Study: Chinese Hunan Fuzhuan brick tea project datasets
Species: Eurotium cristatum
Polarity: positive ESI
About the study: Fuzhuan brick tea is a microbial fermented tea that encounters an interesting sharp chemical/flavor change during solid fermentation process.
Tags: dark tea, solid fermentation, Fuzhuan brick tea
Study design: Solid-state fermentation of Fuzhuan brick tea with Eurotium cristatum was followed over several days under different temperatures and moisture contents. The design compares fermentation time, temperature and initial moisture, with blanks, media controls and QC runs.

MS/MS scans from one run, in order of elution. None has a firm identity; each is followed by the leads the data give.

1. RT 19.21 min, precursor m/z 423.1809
mz[66.924] = 28
mz[165.814] = 41
mz[167.120] = 32
mz[189.091] = 73 C12H13O2+
mz[205.087] = 344 C12H13O3+
mz[207.102] = 205 C12H15O3+
mz[217.087] = 142 C13H13O3+
mz[322.699] = 29
mz[342.989] = 29
mz[353.969] = 30
mz[423.180] = 999 C25H27O6+ (precursor)
-> Likely formula C25H26O6 ([M+H]+, ion C25H27O6+). (p = 0.78)

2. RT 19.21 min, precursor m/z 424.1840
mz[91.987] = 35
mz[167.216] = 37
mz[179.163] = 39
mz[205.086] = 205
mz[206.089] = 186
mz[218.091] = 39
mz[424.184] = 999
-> Composition C25H27O6+; not identified further. The selected precursor is its M+1 isotope peak.

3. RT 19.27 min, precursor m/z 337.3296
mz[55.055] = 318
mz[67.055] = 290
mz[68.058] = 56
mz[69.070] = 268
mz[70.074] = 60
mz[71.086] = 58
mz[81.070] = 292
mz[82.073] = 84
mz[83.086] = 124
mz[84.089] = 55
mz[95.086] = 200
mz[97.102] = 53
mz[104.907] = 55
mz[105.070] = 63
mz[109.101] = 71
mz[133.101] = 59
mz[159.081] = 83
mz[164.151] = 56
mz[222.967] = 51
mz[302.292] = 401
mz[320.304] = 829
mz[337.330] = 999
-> Composition C22H42NO+; not identified further. The selected precursor is its M+1 isotope peak. (p = 0.97)
